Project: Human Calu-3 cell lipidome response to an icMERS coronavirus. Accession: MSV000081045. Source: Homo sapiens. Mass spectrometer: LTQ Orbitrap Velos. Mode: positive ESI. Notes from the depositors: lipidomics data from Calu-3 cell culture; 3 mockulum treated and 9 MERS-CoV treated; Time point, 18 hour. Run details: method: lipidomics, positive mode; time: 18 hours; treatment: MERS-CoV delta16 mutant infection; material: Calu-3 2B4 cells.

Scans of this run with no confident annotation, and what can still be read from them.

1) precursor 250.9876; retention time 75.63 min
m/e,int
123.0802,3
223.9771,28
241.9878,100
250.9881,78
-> Likely inorganic or metal-containing ion. Estimated probability 0.80.

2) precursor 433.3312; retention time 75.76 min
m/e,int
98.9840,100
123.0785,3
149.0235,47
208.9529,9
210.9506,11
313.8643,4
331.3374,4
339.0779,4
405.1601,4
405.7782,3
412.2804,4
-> Best ion formula, uncertain: C27H45O4+. Some main peaks are unassigned, so the spectrum may be mixed.

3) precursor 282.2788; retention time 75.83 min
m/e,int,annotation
95.0853,8,C7H11+ (C11H25NO lost)
97.1010,13,C7H13+ (C11H23NO lost)
100.0756,6,C5H10NO+ (C13H26 lost)
109.1012,7,C8H13+ (C10H23NO lost)
111.0804,5,C7H11O+ (C11H25N lost)
111.1168,10,C8H15+ (C10H21NO lost)
114.0913,10,C6H12NO+ (C12H24 lost)
121.1012,7,C9H13+ (C9H23NO lost)
125.0962,5,C8H13O+ (C10H23N lost)
128.1071,9,C7H14NO+ (C11H22 lost)
135.1170,11,C10H15+ (C8H21NO lost)
142.1228,7,C8H16NO+ (C10H20 lost)
149.1326,10,C11H17+ (C7H19NO lost)
163.1482,7,
177.1640,5,
247.2424,34,C18H31+ (H2O + NH3 lost)
265.2528,31,C18H33O+ (NH3 lost)
282.2794,100,C18H36NO+ precursor
-> Tentatively the lipid FA 18:1 amide (C18H35NO, [M+H]+). Estimated probability 0.61.

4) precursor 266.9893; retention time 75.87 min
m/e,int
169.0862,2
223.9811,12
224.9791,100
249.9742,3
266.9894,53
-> Likely inorganic or metal-containing ion. Estimated probability 0.80.

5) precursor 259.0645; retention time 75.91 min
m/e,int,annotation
156.9601,3,
184.0339,2,
217.0179,11,C9H5N4OS+ (C3H6 lost)
259.0653,100,C12H11N4OS+ precursor
-> Best ion formula, uncertain: C12H11N4OS+. Estimated probability 0.59.

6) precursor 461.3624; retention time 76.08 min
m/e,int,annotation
119.0582,7,
149.0236,100,C8H5O3+
166.1792,7,
175.1221,7,
187.1441,5,
213.0505,6,
221.1919,6,
318.0319,6,
-> Best ion formula, uncertain: C29H49O4+. Estimated probability 0.59.
Chance of each structure for C29H48O4 [M+H]+: 1-O-decyl 2-O-undecyl benzene-1,2-dicarboxylate, CCCCCCCCCCCOC(=O)c1ccccc1C(=O)OCCCCCCCCCC 0.17 | 1-O-decyl 2-O-(9-methyldecyl) benzene-1,2-dicarboxylate, CCCCCCCCCCOC(=O)c1ccccc1C(=O)OCCCCCCCCC(C)C 0.05 | 1-O-hexadecyl 2-O-(3-methylbutyl) benzene-1,2-dicarboxylate, CCCCCCCCCCCCCCCCOC(=O)c1ccccc1C(=O)OCCC(C)C 0.04 | other 0.74

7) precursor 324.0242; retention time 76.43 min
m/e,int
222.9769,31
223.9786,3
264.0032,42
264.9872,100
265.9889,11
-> Mass differences fit C2H4O2 to 264.0032. Candidate ion formulas, none certain: C8H16KNO8P+ (score 0.50, explains 82%). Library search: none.

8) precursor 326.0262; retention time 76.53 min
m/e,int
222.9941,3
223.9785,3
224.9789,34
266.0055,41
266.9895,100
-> Mass differences fit C2H4O2 to 266.0055. Candidate ion formulas, none certain: C12H12N3O4S2+ (score 0.90, explains 89%). If right, neutral C12H11N3O4S2, [M+H]+. Assuming C12H12N3O4S2+: peaks explained: 266.9895 C10H7N2O3S2+, 266.0055 C10H8N3O2S2+, 224.9789 C8H5N2O2S2+. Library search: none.
